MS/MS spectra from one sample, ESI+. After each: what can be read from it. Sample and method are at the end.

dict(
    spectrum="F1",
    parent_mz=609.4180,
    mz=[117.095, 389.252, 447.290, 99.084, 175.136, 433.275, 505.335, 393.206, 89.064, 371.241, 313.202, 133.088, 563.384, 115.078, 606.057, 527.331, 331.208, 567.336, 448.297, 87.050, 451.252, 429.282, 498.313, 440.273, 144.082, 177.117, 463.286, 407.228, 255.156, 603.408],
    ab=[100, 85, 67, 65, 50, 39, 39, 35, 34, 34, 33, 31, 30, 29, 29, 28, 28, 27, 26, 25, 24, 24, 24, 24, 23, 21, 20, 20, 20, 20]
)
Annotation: Mass differences fit C2H6O to 563.384. Observed at 8.8 min.

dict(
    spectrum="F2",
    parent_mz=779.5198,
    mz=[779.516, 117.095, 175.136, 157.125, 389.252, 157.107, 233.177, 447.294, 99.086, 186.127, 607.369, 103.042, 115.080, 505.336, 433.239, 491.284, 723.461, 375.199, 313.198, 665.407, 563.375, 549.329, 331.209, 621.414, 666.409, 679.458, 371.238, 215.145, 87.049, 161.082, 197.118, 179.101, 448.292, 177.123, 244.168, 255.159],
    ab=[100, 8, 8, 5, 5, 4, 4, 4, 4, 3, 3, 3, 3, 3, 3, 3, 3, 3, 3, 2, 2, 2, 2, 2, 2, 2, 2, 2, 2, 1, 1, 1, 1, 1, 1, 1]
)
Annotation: Mass differences fit C4H8 to 723.461. Observed at 8.9 min.

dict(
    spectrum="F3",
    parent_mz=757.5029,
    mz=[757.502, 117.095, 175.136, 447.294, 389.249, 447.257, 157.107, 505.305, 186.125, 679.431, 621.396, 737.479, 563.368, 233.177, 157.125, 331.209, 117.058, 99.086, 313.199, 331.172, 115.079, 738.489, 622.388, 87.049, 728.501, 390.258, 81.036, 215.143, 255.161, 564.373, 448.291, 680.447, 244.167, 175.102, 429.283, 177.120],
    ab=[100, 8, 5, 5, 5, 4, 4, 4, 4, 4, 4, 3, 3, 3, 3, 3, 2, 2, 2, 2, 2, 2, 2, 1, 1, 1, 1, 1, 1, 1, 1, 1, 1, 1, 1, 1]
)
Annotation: Unassigned. Observed at 9.0 min.

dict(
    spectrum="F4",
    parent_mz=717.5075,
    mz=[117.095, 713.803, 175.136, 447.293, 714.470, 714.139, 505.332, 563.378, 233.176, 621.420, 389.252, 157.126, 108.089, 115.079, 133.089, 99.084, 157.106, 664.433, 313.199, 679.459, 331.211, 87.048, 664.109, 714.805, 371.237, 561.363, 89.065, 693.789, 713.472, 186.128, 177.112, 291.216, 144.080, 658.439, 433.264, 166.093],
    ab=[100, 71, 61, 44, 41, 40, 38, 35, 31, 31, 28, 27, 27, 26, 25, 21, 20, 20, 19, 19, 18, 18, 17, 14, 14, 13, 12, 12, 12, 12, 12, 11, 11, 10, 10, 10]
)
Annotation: Mass differences fit C3H9N to 658.439. Observed at 9.2 min.

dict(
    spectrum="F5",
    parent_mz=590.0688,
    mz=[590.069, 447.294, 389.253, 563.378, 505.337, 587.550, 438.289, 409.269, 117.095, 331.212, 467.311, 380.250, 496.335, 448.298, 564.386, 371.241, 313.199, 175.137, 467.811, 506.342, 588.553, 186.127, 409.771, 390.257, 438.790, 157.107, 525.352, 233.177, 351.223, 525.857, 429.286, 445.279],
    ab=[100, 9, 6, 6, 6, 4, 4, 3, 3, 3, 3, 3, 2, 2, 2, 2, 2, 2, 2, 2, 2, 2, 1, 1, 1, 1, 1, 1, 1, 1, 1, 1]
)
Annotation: Likely inorganic or metal-containing ion. This scan alone may not settle the call. Observed at 10.1 min.

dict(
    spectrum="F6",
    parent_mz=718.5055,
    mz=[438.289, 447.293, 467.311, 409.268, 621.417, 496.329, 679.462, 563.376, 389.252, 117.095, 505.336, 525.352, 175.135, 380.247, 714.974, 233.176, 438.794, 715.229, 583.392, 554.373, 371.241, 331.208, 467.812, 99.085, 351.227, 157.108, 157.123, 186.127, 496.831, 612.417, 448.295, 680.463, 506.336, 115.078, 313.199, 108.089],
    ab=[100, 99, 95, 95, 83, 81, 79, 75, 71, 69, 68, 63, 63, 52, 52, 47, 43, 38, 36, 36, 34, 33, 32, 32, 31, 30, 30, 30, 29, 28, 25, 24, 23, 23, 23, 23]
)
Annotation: Formula candidates: C38H73NO9P+ 0.20. Observed at 11.7 min.

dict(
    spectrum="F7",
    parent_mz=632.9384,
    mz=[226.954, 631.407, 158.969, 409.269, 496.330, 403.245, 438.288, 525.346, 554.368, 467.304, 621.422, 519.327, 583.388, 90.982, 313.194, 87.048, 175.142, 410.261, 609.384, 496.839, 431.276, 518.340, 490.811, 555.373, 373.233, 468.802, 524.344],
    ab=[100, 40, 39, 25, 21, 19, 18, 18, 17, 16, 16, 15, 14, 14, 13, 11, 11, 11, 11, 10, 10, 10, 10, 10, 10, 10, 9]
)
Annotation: Likely inorganic or metal-containing ion. This scan alone may not settle the call. Observed at 11.9 min.

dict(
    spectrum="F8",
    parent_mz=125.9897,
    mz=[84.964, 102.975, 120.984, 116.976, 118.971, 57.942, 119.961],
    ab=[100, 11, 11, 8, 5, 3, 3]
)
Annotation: Likely inorganic or metal-containing ion. This scan alone may not settle the call. Observed at 12.4 min.

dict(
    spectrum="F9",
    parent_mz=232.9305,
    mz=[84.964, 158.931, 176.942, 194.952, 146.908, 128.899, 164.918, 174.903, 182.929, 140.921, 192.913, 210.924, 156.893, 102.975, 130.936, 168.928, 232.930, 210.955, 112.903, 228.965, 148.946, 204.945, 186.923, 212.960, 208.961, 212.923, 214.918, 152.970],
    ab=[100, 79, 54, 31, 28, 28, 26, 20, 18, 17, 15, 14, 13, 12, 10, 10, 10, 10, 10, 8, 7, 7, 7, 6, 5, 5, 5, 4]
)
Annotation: Likely inorganic or metal-containing ion. Observed at 12.5 min.

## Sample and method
Species: Mus musculus
Acquired on: impact
Latitude and longitude as deposited: 32.84 N, 117.26 W
Health: healthy
Material: feces
Treatment: uninfected control
Time: day 49 post-infection
Extract: 50% methanol
Method: LC-MS C18 positive ESI, maXis Impact
Infection phase: post
Tags: Chagas, fecal, Trypanosoma cruzi
Repository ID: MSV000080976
